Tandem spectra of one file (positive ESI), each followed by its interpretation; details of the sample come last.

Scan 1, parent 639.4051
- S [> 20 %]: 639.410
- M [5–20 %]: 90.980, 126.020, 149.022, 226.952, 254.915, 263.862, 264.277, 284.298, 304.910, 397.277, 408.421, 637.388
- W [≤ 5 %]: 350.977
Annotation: Low-mass fragments fit 126.020 C5H4NO3+. No confident formula. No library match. Elutes at 6.6 min.

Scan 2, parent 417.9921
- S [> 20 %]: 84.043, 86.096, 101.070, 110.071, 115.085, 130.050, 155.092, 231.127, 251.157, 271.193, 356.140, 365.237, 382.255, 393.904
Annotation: Low-mass fragments fit 155.092 C6H11N4O+, 130.050 C5H8NO3+, 110.071 C5H8N3+, 86.096 C5H12N+. Possible markers: 110.071 (histidine immonium), 86.096 (leucine or isoleucine immonium). No confident formula. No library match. Elutes at 2.2 min.

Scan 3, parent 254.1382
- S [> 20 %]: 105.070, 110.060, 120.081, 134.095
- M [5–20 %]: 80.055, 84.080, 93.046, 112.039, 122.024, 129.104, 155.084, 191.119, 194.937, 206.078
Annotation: Tentative composition C13H20NO4+. Confidence 0.53. Elutes at 1.8 min.
Assigned peaks: 84.080 C5H10N+ loss of C8H10O4; 105.070 C8H9+ loss of C5H11NO4; 110.060 C6H8NO+ loss of C7H12O3; 112.039 C5H6NO2+ loss of C8H14O2; 120.081 C8H10N+ loss of C5H10O4; 122.024 C6H4NO2+ loss of C7H16O2

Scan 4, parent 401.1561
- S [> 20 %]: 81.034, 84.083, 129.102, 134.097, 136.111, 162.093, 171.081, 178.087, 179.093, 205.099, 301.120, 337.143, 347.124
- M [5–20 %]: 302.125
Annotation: Mass differences fit 3 H2O to 347.124. Low-mass fragments fit 134.097 C9H12N+, 81.034 C5H5O+. No confident formula. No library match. Elutes at 2.4 min.

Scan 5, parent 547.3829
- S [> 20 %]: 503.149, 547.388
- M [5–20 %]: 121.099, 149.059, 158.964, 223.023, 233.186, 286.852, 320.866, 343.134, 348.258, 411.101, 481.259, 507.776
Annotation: No confident formula. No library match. Elutes at 6.6 min.

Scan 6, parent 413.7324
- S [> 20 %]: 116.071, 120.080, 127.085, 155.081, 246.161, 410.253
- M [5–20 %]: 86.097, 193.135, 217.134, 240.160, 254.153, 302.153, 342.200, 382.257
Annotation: Low-mass fragments fit 120.080 C8H10N+, 116.071 C5H10NO2+, 86.097 C5H12N+. Possible markers: 120.080 (phenylalanine immonium). No confident formula. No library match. Elutes at 2.5 min.

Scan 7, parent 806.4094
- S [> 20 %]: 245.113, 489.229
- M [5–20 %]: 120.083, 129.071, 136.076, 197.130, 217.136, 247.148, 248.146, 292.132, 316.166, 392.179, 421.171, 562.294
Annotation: Tentative composition C41H56N7O10+. Confidence 0.63. Elutes at 2.8 min.
Ranked candidates for C41H55N7O10 [M+H]+: 16% CC(NC(=O)C(NC(=O)C(N)Cc1ccccc1)C(C)C)C(=O)N1CCCC1C(=O)NC(Cc1ccccc1)C(=O)N1CCCC1C(=O)NC(CCC(=O)O)C(=O)O; 84% not listed
Assigned peaks: 129.071 C10H9+; 136.076 C8H10NO+; 197.130 C10H17N2O2+; 245.113 C10H17N2O5+; 247.148 C19H19+; 248.146 C7H18N7O3+; 292.132 C15H14N7+; 316.166 C17H22N3O3+

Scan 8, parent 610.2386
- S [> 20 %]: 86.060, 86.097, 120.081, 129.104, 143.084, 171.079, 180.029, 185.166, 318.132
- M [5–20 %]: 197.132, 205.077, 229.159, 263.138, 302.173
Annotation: Low-mass fragments fit 120.081 C8H10N+, 86.097 C5H12N+, 86.060 C4H8NO+. Possible markers: 120.081 (phenylalanine immonium), 86.097 (leucine or isoleucine immonium). No confident formula. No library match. Elutes at 2.7 min.

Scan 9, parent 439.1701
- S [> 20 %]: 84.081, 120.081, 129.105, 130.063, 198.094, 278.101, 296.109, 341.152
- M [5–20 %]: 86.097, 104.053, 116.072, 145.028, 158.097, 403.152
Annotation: Mass differences fit 2 H2O to 403.152. Low-mass fragments fit 158.097 C11H12N+, 120.081 C8H10N+, 116.072 C5H10NO2+, 86.097 C5H12N+, 84.081 C5H10N+. Possible markers: 120.081 (phenylalanine immonium), 86.097 (leucine or isoleucine immonium), 84.081 (lysine or pipecolate immonium). No confident formula. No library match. Elutes at 2.5 min.

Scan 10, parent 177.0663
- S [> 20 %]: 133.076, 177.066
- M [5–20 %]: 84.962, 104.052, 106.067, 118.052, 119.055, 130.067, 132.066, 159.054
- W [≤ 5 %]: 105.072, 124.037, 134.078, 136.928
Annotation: Ion C9H9N2O2+, likely [M+H]+ of C9H8N2O2; structure open. Confidence 0.85. Elutes at 1.2 min.
Assigned peaks: 118.052 C7H6N2+•; 133.076 C8H9N2+ loss of CO2; 177.066 precursor

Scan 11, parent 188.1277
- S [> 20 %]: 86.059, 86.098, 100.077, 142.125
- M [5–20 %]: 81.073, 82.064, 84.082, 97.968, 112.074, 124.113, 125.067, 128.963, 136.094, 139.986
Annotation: Ion C9H18NO3+, likely [M+H]+ of C9H17NO3; structure open. Elutes at 1.0 min.

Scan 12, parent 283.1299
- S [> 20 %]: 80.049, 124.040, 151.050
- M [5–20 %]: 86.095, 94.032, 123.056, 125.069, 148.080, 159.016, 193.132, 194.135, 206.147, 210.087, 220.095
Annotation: Low-mass fragments fit 124.040 C6H6NO2+. No confident formula. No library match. Elutes at 3.0 min.

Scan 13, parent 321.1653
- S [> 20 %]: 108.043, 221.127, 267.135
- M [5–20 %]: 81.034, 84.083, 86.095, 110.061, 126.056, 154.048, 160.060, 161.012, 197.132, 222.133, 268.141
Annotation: Mass differences fit 3 H2O to 267.135. Low-mass fragments fit 126.056 C6H8NO2+, 110.061 C6H8NO+. Ranked ion formulas (unconfirmed): C13H25N2O7+ (58% of fragment height). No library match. Elutes at 1.6 min.

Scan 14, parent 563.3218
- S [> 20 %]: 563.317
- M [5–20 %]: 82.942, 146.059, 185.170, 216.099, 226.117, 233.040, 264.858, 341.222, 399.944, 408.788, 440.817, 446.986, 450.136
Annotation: Tentative composition C29H48NaO9+. This scan alone may not settle the call. Elutes at 4.5 min.

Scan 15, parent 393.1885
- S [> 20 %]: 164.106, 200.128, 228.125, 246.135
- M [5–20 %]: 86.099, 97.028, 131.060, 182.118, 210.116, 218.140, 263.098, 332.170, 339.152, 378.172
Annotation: Tentative composition C16H29N2O9+. This scan alone may not settle the call. Confidence 0.71. Elutes at 1.0 min.
Assigned peaks: 97.028 C5H5O2+; 131.060 C8H7N2+; 182.118 C10H16NO2+; 200.128 C10H18NO3+ loss of C6H11NO6; 210.116 C14H14N2+•; 218.140 C10H20NO4+ loss of C6H9NO5; 228.125 C11H18NO4+ loss of C5H11NO5; 246.135 C11H20NO5+ loss of C5H9NO4; 332.170 C15H26NO7+ loss of CH3NO2

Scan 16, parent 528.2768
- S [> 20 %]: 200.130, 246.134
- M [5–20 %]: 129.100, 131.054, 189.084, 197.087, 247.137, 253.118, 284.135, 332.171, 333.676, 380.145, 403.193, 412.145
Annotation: No confident formula. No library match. Elutes at 1.4 min.

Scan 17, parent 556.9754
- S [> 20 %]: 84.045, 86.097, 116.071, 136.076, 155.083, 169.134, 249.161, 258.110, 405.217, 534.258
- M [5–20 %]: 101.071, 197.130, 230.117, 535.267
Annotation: Low-mass fragments fit 116.071 C5H10NO2+, 101.071 C4H9N2O+, 86.097 C5H12N+, 84.045 C4H6NO+. Possible markers: 86.097 (leucine or isoleucine immonium), 84.045 (glutamate or glutamine fragment). No confident formula. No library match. Elutes at 2.9 min.

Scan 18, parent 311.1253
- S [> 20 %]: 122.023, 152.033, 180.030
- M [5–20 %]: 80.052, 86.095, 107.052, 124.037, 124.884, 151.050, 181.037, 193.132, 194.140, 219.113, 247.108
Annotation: Tentative composition C14H19N2O6+. This scan alone may not settle the call. Elutes at 3.0 min.

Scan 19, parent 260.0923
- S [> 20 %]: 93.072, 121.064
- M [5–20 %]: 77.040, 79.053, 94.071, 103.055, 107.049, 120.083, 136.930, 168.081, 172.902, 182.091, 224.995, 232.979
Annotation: Tentative composition C14H14NO4+. Elutes at 3.6 min.

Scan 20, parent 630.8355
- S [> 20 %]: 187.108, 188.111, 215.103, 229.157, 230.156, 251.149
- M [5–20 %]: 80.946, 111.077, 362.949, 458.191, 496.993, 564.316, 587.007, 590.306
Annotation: No confident formula. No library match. Elutes at 3.4 min.

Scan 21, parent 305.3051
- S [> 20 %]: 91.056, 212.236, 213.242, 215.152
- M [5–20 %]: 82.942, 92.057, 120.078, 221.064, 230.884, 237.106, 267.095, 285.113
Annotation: Composition C21H38N+; not identified further. What was isolated is the M+1 isotope of that ion. Elutes at 5.6 min.

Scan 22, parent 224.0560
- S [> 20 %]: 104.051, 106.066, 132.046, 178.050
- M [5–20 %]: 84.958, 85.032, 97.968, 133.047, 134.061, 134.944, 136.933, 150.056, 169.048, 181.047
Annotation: Ion C10H10NO5+, likely [M+H]+ of C10H9NO5; structure open. Elutes at 3.0 min.

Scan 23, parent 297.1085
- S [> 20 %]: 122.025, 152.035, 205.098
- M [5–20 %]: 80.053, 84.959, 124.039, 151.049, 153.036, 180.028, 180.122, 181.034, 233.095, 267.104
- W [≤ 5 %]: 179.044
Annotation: Ion C13H17N2O6+, likely [M+H]+ of C13H16N2O6; structure open. Confidence 0.80. Elutes at 2.7 min.
Assigned peaks: 124.039 C6H6NO2+ loss of C7H11NO4; 152.035 C7H6NO3+ loss of C6H11NO3; 205.098 C11H13N2O2+ loss of C2H4O4

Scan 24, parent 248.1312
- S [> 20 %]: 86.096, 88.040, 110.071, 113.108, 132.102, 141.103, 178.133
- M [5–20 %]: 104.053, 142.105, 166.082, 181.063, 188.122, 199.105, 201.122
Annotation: Tentative composition C11H22NO3S+. Some main peaks are unassigned, so the spectrum may be mixed. Elutes at 1.4 min.

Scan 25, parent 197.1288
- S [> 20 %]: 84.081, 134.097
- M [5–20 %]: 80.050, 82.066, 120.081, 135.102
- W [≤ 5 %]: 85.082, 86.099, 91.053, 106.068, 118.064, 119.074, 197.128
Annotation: Tentatively alpha-Amino-1H-pyrrole-1-hexanoic acid, NC(CCCCn1cccc1)C(=O)O (C10H16N2O2, [M+H]+). Class: Carboxylic acids and derivatives. Confidence 0.58. Elutes at 2.4 min.
Ranked candidates for C10H16N2O2 [M+H]+: 58% alpha-Amino-1H-pyrrole-1-hexanoic acid, NC(CCCCn1cccc1)C(=O)O; 5% 2-amino-6-(1H-pyrrol-2-yl)hexanoic acid, NC(CCCCc1ccc[nH]1)C(=O)O; 37% not listed
Assigned peaks: 80.050 C5H6N+ loss of C5H11NO2; 82.066 C5H8N+ loss of C5H9NO2; 84.081 C5H10N+ loss of C5H7NO2; 120.081 C8H10N+ loss of C2H7NO2; 134.097 C9H12N+ loss of CH5NO2; 197.128 precursor

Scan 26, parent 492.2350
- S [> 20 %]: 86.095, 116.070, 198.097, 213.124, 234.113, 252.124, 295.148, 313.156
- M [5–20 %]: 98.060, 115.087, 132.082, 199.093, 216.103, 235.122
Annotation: Low-mass fragments fit 132.082 C9H10N+, 115.087 C5H11N2O+. Ranked ion formulas (unconfirmed): C24H34N3O8+ (82% of fragment height). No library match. Elutes at 2.6 min.

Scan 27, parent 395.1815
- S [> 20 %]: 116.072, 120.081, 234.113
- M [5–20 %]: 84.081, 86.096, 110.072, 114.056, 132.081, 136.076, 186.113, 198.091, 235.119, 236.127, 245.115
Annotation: Ion C19H27N2O7+, likely [M+H]+ of C19H26N2O7; structure open. Class: Carboxylic acids and derivatives. This scan alone may not settle the call. Confidence 0.87. Elutes at 2.4 min.
Assigned peaks: 84.081 C5H10N+; 86.096 C5H12N+; 114.056 C5H8NO2+; 120.081 C8H10N+; 132.081 C9H10N+; 136.076 C8H10NO+; 186.113 C9H16NO3+; 234.113 C13H16NO3+ loss of C6H11NO4; 245.115 C10H17N2O5+ loss of C9H10O2

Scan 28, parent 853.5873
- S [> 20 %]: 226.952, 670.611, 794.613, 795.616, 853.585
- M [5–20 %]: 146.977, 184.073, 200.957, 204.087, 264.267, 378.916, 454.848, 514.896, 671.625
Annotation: No confident formula. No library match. Elutes at 6.6 min.

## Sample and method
Organism: Prevotella buccae
MS platform: maXis
Sample: extract: methanol; material: bacterial culture; method: polar C18 reverse phase, positive ESI, maXis Q-ToF; time: 72 h anaerobic incubation; strain: Prevotella buccae D17; medium: fecal culture medium with bile salts
Dataset: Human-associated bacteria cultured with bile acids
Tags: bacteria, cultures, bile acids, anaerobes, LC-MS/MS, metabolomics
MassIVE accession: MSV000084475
